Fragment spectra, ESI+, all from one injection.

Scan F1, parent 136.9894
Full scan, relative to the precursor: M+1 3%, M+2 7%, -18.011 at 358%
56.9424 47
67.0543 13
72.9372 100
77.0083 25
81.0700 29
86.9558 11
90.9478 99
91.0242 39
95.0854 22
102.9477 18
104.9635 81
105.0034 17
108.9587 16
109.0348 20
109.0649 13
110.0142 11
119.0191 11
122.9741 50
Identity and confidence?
Likely inorganic or metal-containing ion. It comes off at 8.0 min. Collision energy 60.

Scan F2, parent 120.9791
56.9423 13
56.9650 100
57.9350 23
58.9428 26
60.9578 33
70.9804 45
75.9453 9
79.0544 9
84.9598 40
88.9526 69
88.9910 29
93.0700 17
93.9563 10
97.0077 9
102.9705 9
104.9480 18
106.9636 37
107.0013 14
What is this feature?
Likely inorganic or metal-containing ion. The spectrum may be mixed. It comes off at 8.0 min. Collision energy 60.

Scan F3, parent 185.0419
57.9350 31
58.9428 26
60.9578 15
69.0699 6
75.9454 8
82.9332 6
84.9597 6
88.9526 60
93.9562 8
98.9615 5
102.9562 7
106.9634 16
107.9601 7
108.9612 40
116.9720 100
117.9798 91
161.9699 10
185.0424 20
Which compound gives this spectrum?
Likely inorganic or metal-containing ion. The spectrum may be mixed. It comes off at 8.1 min. Collision energy 60.

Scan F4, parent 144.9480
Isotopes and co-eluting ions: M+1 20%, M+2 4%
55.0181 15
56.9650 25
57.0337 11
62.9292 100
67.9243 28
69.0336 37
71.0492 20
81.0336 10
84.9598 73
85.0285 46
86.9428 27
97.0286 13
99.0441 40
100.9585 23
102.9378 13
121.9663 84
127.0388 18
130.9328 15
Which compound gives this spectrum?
Likely inorganic or metal-containing ion. It comes off at 8.1 min. Collision energy 60.

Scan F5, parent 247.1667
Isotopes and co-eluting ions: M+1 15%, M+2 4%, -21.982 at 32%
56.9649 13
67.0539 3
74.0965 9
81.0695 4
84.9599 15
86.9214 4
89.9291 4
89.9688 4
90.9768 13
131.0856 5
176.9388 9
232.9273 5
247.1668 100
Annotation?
No confident match or formula. It comes off at 8.1 min. Collision energy 60.

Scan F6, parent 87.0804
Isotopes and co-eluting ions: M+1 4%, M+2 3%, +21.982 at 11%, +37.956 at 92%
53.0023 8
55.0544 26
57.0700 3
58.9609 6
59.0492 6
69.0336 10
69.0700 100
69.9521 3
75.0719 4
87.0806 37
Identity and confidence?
Likely formula C5H10O ([M+H]+, ion C5H11O+). This scan alone may not settle the call. It comes off at 8.2 min. Collision energy 60.
Fragment ions: 55.0544: C4H7+ (loss of CH4O); 59.0492: C3H7O+ (loss of C2H4); 69.0700: C5H9+ (loss of H2O); 87.0806: C5H11O+ (precursor)
Possible structures for C5H10O [M+H]+ (probability): Cyclopentanol, OC1CCCC1 23%; 2-Methyltetrahydrofuran, CC1CCCO1 5%; Isoprenol, C=C(C)CCO 4%; Tetrahydropyran, C1CCOCC1 3%; not listed 65%

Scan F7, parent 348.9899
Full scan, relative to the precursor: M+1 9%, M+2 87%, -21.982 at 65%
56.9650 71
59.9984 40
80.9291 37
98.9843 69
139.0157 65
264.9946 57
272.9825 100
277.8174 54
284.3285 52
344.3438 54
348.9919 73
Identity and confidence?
[M+Na]+ of C9H18Cl3O4P; best candidate, uncertain: Tris(1-chloro-2-propyl)phosphate, CC(CCl)OP(=O)(OC(C)CCl)OC(C)CCl. It comes off at 8.2 min. Collision energy 60.

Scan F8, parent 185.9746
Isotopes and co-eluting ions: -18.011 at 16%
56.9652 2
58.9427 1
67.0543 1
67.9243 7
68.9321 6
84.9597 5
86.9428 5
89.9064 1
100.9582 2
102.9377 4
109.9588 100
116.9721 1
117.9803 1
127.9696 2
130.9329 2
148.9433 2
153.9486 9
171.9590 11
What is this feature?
Likely inorganic or metal-containing ion. It comes off at 8.4 min. Collision energy 60.

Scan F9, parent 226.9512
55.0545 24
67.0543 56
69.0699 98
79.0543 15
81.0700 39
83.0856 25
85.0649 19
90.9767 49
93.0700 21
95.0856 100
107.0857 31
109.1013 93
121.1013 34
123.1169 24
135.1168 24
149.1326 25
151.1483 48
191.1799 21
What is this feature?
No annotation. The spectrum may be mixed. It comes off at 8.4 min. Collision energy 60.

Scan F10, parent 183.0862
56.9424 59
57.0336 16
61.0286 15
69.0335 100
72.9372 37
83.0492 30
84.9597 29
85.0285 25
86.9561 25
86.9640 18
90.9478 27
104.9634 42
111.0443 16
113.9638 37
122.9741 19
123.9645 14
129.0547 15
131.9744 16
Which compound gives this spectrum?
[M+H]+ of C6H14O6; a weak lead is Mannitol, OCC(O)C(O)C(O)C(O)CO or something close to it. Some main peaks are unassigned, so the spectrum may be mixed. The spectrum may be mixed. It comes off at 8.4 min. Collision energy 60.

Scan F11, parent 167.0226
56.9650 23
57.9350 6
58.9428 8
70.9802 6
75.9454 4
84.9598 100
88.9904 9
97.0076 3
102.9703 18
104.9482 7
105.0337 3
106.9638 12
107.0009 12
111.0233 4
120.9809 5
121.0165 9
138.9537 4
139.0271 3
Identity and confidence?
Likely inorganic or metal-containing ion. The spectrum may be mixed. It comes off at 8.6 min. Collision energy 60.

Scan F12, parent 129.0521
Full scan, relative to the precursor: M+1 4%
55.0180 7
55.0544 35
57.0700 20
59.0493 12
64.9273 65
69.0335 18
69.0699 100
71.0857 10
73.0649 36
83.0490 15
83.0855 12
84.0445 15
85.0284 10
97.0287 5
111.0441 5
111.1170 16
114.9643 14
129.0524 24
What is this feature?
Likely formula C4H10O3 ([M+Na]+, ion C4H10NaO3+). Some main peaks are unassigned, so the spectrum may be mixed. It comes off at 8.7 min. Collision energy 60.

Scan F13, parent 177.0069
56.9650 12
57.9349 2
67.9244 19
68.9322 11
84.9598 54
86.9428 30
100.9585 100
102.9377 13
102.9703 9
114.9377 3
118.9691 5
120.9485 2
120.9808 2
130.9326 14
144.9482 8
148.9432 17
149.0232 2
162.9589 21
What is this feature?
Likely inorganic or metal-containing ion. The spectrum may be mixed. It comes off at 8.8 min. Collision energy 60.

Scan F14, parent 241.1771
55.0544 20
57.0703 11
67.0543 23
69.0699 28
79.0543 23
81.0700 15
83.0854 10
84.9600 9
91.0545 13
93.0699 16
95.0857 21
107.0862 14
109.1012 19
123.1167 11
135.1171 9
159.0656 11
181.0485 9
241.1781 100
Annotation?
Likely formula C12H26O3 ([M+Na]+, ion C12H26NaO3+). The spectrum may be mixed. It comes off at 8.9 min. Collision energy 60.
Fragment ions: 55.0544: C4H7+; 57.0703: C4H9+; 67.0543: C5H7+; 69.0699: C5H9+; 79.0543: C6H7+; 81.0700: C6H9+; 83.0854: C6H11+; 93.0699: C7H9+; 95.0857: C7H11+; 107.0862: C8H11+; 109.1012: C8H13+; 123.1167: C9H15+; 135.1171: C10H15+; 241.1781: C12H26NaO3+ (precursor)

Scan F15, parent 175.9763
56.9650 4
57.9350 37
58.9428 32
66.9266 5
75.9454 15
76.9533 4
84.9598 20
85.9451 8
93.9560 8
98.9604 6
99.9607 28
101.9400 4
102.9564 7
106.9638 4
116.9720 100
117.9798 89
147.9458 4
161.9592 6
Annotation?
Likely inorganic or metal-containing ion. The spectrum may be mixed. It comes off at 8.9 min. Collision energy 60.

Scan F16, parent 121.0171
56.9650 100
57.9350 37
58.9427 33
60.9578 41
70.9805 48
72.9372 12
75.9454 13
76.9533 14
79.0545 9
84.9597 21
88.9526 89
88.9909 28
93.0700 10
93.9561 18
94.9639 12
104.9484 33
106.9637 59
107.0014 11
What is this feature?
Likely inorganic or metal-containing ion. The spectrum may be mixed. It comes off at 8.9 min. Collision energy 60.

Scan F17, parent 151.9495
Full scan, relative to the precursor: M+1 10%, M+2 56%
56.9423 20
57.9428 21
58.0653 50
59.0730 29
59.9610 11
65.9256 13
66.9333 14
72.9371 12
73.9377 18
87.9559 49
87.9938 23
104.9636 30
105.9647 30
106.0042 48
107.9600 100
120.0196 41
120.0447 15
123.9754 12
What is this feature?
Precursor loses CO2 to 107.9600. It comes off at 9.0 min. Collision energy 60.

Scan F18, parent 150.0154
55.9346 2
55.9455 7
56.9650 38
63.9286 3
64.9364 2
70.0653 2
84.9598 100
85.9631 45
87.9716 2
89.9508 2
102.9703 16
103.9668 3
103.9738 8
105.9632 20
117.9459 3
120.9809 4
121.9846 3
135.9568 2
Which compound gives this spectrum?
Likely inorganic or metal-containing ion. The spectrum may be mixed. It comes off at 9.1 min. Collision energy 60.

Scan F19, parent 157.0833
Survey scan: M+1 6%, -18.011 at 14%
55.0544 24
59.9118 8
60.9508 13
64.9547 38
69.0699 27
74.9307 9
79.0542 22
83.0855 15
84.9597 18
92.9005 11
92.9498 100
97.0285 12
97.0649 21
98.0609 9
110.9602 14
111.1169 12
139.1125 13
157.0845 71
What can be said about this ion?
Tentative composition C6H14NaO3+. This spectrum alone may not be enough to confirm it. Some main peaks are unassigned, so the spectrum may be mixed. It comes off at 9.1 min. Collision energy 60.

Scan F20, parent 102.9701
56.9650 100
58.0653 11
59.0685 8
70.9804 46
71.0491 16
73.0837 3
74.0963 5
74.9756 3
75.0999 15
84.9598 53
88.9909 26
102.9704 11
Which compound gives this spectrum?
Reads as calcium adduct ion (CaCH3O3+). The spectrum may be mixed. It comes off at 9.2 min. Collision energy 60.

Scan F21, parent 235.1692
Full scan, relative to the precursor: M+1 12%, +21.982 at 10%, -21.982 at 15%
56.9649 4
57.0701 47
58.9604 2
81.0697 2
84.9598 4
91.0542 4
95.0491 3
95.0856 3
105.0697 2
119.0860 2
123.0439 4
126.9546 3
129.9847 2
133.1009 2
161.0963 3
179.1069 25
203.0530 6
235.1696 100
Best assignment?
[M+H]+ of C15H22O2; best candidate, uncertain: 3,5-Ditert-butyl-4-hydroxybenzaldehyde, CC(C)(C)c1cc(C=O)cc(C(C)(C)C)c1O. It comes off at 9.2 min. Collision energy 60.
Fragment ions: 57.0701: C4H9+; 91.0542: C7H7+; 95.0491: C6H7O+; 95.0856: C7H11+; 123.0439: C7H7O2+; 133.1009: C10H13+; 161.0963: C11H13O+ (loss of C4H10O); 179.1069: C11H15O2+ (loss of C4H8); 235.1696: C15H23O2+ (precursor)
Possible structures for C15H22O2 [M+H]+ (probability): 3,5-Ditert-butyl-4-hydroxybenzaldehyde, CC(C)(C)c1cc(C=O)cc(C(C)(C)C)c1O 52%; 3,5-Di-tert-butylsalicylaldehyde, CC(C)(C)c1cc(C=O)c(O)c(C(C)(C)C)c1 12%; not listed 36%

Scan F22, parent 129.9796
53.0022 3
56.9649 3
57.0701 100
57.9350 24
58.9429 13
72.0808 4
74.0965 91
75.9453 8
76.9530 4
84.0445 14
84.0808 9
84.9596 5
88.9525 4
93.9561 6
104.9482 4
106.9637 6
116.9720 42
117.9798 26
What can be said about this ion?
No annotation. The spectrum may be mixed. It comes off at 9.3 min. Collision energy 60.

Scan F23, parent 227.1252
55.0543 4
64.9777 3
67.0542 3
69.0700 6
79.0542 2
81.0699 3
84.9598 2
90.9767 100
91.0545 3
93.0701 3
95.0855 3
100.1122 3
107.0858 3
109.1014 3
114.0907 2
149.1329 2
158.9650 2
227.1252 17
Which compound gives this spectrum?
Tentative composition C10H20NaO4+. This spectrum alone may not be enough to confirm it. Some main peaks are unassigned, so the spectrum may be mixed. The spectrum may be mixed. It comes off at 9.3 min. Collision energy 60.

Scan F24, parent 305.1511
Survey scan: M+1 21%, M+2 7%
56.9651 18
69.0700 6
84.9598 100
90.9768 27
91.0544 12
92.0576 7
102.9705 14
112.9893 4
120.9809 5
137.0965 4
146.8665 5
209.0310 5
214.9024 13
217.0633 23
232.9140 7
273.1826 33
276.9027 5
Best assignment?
No confident match or formula. It comes off at 9.4 min. Collision energy 60.

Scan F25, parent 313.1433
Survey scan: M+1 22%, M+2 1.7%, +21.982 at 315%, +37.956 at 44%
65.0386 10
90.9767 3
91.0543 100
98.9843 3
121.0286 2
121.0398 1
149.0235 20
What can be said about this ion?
[M+H]+ of C19H20O4; probably Benzyl butyl phthalate, CCCCOC(=O)c1ccccc1C(=O)OCc1ccccc1 or a near isomer. Class: Benzene and substituted derivatives. It comes off at 9.5 min. Collision energy 60.
Fragment ions: 65.0386: C5H5+; 91.0543: C7H7+; 149.0235: C8H5O3+
Possible structures for C19H20O4 [M+H]+ (probability): Benzyl butyl phthalate, CCCCOC(=O)c1ccccc1C(=O)OCc1ccccc1 84%; not listed 16%

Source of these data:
Acquired on: Thermo Q Exactive Orbitrap
Run type: standard
Method: positive mode, data-dependent top5 MS2
Material: cytokinin standard mix
This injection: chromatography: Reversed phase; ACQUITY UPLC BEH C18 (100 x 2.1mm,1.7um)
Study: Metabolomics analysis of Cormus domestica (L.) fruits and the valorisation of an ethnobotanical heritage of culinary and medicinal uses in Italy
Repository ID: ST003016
